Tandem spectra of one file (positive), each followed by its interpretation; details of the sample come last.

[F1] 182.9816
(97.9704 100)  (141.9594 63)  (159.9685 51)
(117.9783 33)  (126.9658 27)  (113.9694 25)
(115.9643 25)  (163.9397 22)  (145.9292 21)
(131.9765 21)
Reads as inorganic or metal-containing ion. (p = 0.65). Elutes at 15.0 min.

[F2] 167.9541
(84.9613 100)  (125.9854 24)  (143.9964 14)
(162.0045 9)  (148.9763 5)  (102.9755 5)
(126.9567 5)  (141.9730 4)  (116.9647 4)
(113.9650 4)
Reads as inorganic or metal-containing ion. (p = 0.80). Elutes at 14.0 min.

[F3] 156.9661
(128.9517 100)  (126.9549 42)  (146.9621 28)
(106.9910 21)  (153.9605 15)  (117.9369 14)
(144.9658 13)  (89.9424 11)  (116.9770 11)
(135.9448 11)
Reads as inorganic or metal-containing ion. (p = 0.65). Elutes at 14.0 min.

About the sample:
Source: Mus musculus
Acquired on: maXis 4G
Preparation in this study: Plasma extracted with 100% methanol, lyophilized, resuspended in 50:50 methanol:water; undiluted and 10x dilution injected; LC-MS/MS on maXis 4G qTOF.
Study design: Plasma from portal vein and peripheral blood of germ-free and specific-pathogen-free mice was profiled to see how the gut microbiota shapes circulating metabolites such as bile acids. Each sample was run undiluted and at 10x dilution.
Sample: setting: germ-free; material: peripheral blood plasma; dose: undiluted; extract: methanol
Dataset: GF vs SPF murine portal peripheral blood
